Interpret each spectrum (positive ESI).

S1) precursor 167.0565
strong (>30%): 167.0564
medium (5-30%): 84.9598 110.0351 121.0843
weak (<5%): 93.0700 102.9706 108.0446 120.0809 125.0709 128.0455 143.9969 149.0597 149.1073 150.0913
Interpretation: Ion formula probably C6H7N4O2+. RT = 2.4 min

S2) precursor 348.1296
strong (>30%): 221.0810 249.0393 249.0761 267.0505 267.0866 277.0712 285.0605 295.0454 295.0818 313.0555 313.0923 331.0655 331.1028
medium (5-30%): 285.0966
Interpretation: Ion formula probably C15H18N5O5+. (p = 0.56). RT = 2.5 min.
Peak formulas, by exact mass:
  221.0810 C12H13O4+
  249.0393 C10H7N3O5+•
  267.0505 C13H7N4O3+ (C2H11NO2 lost)
  267.0866 C14H11N4O2+ (CH7NO3 lost)
  277.0712 C15H9N4O2+ (H9NO3 lost)
  295.0818 C15H11N4O3+ (2 H2O + NH3 lost)
  313.0923 C15H13N4O4+ (H2O + NH3 lost)
  331.1028 C15H15N4O5+ (NH3 lost)

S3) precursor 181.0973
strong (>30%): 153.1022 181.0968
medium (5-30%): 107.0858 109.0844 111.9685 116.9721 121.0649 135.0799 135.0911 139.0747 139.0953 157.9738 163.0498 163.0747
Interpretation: The ion is C9H13N2O2+. RT = 2.6 min

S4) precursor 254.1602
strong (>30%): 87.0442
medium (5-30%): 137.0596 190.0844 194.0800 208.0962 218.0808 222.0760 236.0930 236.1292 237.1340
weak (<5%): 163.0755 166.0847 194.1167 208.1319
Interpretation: Ion formula probably C10H24NO6+. (p = 0.57). RT = 3.2 min.
Peak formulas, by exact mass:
  87.0442 C4H7O2+
  137.0596 C8H9O2+

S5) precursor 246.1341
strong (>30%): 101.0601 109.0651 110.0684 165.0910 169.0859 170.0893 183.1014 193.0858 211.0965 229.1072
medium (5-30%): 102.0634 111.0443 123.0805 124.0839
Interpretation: Ion formula probably C11H20NO5+. (p = 0.81). RT = 3.5 min.
Peak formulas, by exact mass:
  101.0601 C5H9O2+
  109.0651 C7H9O+
  111.0443 C6H7O2+
  123.0805 C8H11O+
  165.0910 C10H13O2+ (CH7NO3 lost)
  169.0859 C9H13O3+ (C2H7NO2 lost)
  183.1014 C10H15O3+ (CH5NO2 lost)
  193.0858 C11H13O3+ (2 H2O + NH3 lost)
  211.0965 C11H15O4+ (H2O + NH3 lost)
  229.1072 C11H17O5+ (NH3 lost)

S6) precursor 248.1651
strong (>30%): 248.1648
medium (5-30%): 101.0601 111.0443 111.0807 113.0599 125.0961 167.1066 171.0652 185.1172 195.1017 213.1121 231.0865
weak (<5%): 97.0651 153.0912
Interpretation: Ion formula probably C15H22NO2+. (p = 0.52). RT = 3.7 min.
Peak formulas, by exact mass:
  97.0651 C6H9O+
  101.0601 C5H9O2+
  111.0443 C6H7O2+
  111.0807 C7H11O+
  113.0599 C6H9O2+
  125.0961 C8H13O+
  153.0912 C9H13O2+ (C6H9N lost)
  167.1066 C10H15O2+ (C5H7N lost)
  248.1648 precursor

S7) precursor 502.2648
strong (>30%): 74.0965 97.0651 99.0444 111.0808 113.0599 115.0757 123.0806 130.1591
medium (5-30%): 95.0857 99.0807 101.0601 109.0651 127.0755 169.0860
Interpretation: Ion formula probably C24H40NO10+. (p = 0.59). RT = 6.1 min.
Peak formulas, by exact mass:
  74.0965 C4H12N+
  95.0857 C7H11+
  97.0651 C6H9O+
  99.0444 C5H7O2+
  99.0807 C6H11O+
  101.0601 C5H9O2+
  109.0651 C7H9O+
  111.0808 C7H11O+
  113.0599 C6H9O2+
  115.0757 C6H11O2+
  123.0806 C8H11O+
  127.0755 C7H11O2+
  130.1591 C8H20N+
  169.0860 C9H13O3+

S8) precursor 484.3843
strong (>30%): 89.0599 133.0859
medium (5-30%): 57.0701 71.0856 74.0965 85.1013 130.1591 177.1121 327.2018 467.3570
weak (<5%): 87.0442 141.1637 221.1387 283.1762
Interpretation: [M+NH4]+ of C24H50O8; a weak lead is CCCCCCCCCCOCCOCCOCCOCCOCCOCCOCCO or something close to it. (p = 0.66). RT = 8.1 min.
Structure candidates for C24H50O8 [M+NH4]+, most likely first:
  66% CCCCCCCCCCOCCOCCOCCOCCOCCOCCOCCO
  34% something else
Peak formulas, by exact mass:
  57.0701 C4H9+
  71.0856 C5H11+
  85.1013 C6H13+
  89.0599 C4H9O2+
  133.0859 C6H13O3+
  177.1121 C8H17O4+
  327.2018 C14H31O8+
  467.3570 C24H51O8+ (NH3 lost)

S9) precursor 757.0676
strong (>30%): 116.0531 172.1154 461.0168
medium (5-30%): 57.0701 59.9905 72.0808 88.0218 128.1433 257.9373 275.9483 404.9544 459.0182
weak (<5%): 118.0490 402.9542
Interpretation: Small ions: 128.1433 C8H18N+, 72.0808 C4H10N+, 57.0701 C4H9+. RT = 8.3 min

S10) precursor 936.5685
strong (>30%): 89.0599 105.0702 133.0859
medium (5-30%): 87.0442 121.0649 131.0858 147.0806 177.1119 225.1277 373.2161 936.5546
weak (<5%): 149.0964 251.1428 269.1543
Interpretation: Ion formula probably C50H82NO15+. (p = 0.53). RT = 8.3 min.
Peak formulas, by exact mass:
  87.0442 C4H7O2+
  89.0599 C4H9O2+
  105.0702 C8H9+
  121.0649 C8H9O+
  131.0858 C10H11+
  133.0859 C6H13O3+
  147.0806 C10H11O+
  149.0964 C10H13O+
  177.1119 C8H17O4+
  225.1277 C16H17O+
  251.1428 C18H19O+
  373.2161 C26H29O2+

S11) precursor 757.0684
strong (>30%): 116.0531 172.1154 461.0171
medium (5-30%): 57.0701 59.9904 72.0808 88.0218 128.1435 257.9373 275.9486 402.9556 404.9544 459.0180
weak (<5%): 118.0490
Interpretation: Small ions: 128.1435 C8H18N+, 72.0808 C4H10N+, 57.0701 C4H9+. RT = 10.1 min

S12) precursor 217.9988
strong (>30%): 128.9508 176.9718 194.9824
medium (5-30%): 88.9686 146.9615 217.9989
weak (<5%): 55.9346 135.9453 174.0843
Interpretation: Likely inorganic or metal-containing ion. (p = 0.80). RT = 12.0 min

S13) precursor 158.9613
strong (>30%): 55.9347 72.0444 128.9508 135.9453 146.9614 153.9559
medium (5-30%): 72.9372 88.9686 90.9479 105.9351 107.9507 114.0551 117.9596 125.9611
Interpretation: Likely inorganic or metal-containing ion. (p = 0.80). RT = 12.0 min

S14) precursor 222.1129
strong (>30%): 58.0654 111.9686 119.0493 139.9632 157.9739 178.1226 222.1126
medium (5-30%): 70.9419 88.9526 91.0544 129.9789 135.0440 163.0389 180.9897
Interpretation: The ion is C12H16NO3+. Some main peaks are unassigned, so the spectrum may be mixed. RT = 12.0 min

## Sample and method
Organism listed for the study: Cyanobacteria
Mass spectrometer: Q Exactive
Preparation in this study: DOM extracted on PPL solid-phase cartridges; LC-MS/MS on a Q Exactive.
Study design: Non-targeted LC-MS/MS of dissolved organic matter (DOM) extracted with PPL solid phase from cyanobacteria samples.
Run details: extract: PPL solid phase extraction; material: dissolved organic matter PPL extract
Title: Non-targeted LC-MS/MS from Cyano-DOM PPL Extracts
